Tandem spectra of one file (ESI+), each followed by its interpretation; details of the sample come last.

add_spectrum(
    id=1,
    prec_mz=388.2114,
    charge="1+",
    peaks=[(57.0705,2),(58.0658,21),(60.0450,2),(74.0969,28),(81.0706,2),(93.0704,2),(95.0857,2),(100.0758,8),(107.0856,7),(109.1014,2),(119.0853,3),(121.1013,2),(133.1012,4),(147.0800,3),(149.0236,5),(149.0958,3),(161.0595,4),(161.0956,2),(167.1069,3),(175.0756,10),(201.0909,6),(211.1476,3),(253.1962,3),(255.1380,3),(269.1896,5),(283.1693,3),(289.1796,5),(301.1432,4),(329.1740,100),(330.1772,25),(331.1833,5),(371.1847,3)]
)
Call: Ion formula probably C22H30NO5+. Estimated probability 0.65. tR 286 s.
Annotated peaks: 329.1740: C20H25O4+; 301.1432: C18H21O4+; 289.1796: C18H25O3+; 269.1896: C19H25O+; 201.0909: C13H13O2+; 175.0756: C11H11O2+; 161.0595: C10H9O2+; 149.0236: C8H5O3+; 107.0856: C8H11+

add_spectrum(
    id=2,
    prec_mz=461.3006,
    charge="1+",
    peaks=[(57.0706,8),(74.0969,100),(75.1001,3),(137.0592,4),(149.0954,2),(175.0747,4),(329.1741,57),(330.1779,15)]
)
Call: Ion formula probably C26H41N2O5+. Another ion of the same compound would help confirm this. Estimated probability 0.81. tR 286 s.
Annotated peaks: 329.1741: C20H25O4+; 74.0969: C4H12N+; 57.0706: C4H9+

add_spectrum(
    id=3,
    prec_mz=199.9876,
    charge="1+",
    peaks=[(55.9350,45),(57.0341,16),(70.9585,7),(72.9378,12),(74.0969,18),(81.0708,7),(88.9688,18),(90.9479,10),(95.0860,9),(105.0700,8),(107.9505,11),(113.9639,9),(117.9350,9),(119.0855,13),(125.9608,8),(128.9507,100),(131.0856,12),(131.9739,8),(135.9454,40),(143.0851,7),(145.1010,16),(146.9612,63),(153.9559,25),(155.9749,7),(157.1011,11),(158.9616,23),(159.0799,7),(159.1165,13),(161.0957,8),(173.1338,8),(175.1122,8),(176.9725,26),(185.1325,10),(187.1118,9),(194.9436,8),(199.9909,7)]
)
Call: Likely inorganic or metal-containing ion. Estimated probability 0.80. tR 281 s.

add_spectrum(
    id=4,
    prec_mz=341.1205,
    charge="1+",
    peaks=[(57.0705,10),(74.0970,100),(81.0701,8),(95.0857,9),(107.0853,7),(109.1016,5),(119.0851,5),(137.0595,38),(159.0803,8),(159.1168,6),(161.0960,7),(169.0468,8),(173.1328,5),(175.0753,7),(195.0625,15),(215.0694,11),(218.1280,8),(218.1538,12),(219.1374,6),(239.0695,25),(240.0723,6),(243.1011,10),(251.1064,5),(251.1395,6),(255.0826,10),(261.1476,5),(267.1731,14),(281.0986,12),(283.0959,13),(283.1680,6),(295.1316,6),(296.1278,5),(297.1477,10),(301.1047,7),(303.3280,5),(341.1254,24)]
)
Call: Mass differences fit C6H10O4 to 195.0625. By mass alone: 159.0803 C11H11O+, 109.1016 C8H13+, 107.0853 C8H11+, 95.0857 C7H11+, 81.0701 C6H9+. tR 283 s.

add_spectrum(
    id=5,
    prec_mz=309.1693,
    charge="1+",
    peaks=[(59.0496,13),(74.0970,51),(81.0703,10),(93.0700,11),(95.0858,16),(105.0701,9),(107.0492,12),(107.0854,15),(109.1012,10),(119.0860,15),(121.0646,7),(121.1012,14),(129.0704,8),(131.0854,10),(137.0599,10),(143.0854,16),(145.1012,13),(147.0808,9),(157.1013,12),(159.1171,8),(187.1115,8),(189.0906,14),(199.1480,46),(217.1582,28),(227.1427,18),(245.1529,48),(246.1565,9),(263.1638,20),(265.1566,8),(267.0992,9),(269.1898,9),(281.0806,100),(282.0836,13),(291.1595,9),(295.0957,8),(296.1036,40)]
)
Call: Likely formula C17H24O5 ([M+H]+, ion C17H25O5+). Estimated probability 0.92. tR 289 s.
Candidates for C17H24O5 [M+H]+, with the chance of each: CC1(C(=O)O)CCCC2(C)C1CC(O)C1=CC(=O)CCC12O (0.43); other (0.57)
Annotated peaks: 291.1595: C17H23O4+; 263.1638: C16H23O3+; 245.1529: C16H21O2+; 227.1427: C16H19O+; 217.1582: C15H21O+; 199.1480: C15H19+; 189.0906: C12H13O2+; 187.1115: C13H15O+; 157.1013: C12H13+; 147.0808: C10H11O+; 143.0854: C11H11+; 137.0599: C8H9O2+; 129.0704: C10H9+; 121.0646: C8H9O+; 119.0860: C9H11+; 109.1012: C8H13+; 107.0854: C8H11+; 107.0492: C7H7O+; 105.0701: C8H9+; 95.0858: C7H11+; 93.0700: C7H9+; 81.0703: C6H9+; 59.0496: C3H7O+

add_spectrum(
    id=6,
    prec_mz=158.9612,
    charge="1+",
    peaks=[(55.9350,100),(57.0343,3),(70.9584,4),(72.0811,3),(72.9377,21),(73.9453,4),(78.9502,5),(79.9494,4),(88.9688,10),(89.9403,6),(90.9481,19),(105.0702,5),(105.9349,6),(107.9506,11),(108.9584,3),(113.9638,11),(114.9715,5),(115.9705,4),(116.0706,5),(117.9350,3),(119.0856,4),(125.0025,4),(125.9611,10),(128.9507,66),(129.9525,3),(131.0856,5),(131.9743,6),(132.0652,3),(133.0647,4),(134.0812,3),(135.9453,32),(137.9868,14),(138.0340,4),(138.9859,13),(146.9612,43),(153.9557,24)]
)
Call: Likely inorganic or metal-containing ion. Estimated probability 0.80. tR 282 s.

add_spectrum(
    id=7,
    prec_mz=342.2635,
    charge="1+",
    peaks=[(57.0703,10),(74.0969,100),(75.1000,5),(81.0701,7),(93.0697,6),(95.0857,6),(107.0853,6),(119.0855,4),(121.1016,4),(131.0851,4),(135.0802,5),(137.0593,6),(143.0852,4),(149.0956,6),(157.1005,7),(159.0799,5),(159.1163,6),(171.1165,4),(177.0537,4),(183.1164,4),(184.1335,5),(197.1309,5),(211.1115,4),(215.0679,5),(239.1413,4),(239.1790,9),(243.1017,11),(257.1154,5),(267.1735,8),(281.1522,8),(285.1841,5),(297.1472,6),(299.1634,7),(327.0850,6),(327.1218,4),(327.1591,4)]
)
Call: Ion formula probably C19H36NO4+. Estimated probability 0.77. tR 285 s.
Annotated peaks: 239.1790: C18H23+; 184.1335: C10H18NO2+; 183.1164: C14H15+; 159.0799: C11H11O+; 157.1005: C12H13+; 143.0852: C11H11+; 137.0593: C8H9O2+; 135.0802: C9H11O+; 119.0855: C9H11+; 107.0853: C8H11+; 95.0857: C7H11+; 93.0697: C7H9+; 81.0701: C6H9+; 57.0703: C4H9+

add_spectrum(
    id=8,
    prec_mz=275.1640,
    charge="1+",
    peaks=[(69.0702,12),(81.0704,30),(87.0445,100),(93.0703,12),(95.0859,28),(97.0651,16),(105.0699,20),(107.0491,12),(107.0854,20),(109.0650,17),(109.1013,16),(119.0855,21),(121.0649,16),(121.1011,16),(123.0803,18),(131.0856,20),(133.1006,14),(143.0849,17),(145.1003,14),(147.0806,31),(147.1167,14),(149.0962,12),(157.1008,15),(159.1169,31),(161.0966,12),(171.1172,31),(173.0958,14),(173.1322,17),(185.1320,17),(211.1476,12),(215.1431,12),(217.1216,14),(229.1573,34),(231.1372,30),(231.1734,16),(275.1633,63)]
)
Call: Likely formula C17H22O3 ([M+H]+, ion C17H23O3+). Estimated probability 0.77. tR 284 s.
Candidates for C17H22O3 [M+H]+, with the chance of each: Podocarpic acid, CC1(C(=O)O)CCCC2(C)c3cc(O)ccc3CCC12 (0.22); CC12CCCC3(OC1=O)C2CC=C1CC(=O)CCC13C (0.07); CC12CCC(=O)C=C1CCC1C2=CCCC1(C)C(=O)O (0.05); 13-Hydroxy-8,11,13-podocarpatrien-18-oic acid, CC1(C(=O)O)CCCC2(C)c3ccc(O)cc3CCC12 (0.03); other (0.63)
Annotated peaks: 275.1633: C17H23O3+ (precursor); 231.1372: C15H19O2+; 217.1216: C14H17O2+; 215.1431: C15H19O+; 211.1476: C16H19+; 185.1320: C14H17+; 173.0958: C12H13O+; 161.0966: C11H13O+; 157.1008: C12H13+; 147.0806: C10H11O+; 143.0849: C11H11+; 123.0803: C8H11O+; 121.0649: C8H9O+; 119.0855: C9H11+; 109.1013: C8H13+; 109.0650: C7H9O+; 107.0854: C8H11+; 107.0491: C7H7O+; 105.0699: C8H9+; 97.0651: C6H9O+; 95.0859: C7H11+; 93.0703: C7H9+; 87.0445: C4H7O2+; 81.0704: C6H9+; 69.0702: C5H9+

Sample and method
Source given for the study: environmental samples
Instrument: Q Exactive HF
Study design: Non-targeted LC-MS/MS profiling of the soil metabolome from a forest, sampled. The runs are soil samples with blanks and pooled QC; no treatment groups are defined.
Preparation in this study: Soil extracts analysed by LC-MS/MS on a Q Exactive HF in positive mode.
Setting: forest
Material: forest soil
Method: positive mode LC-MS/MS, Q Exactive HF
Title: Tuebingen Forest Soil Meta-Metabolome
Tags: Soil, Meta-Metabolome
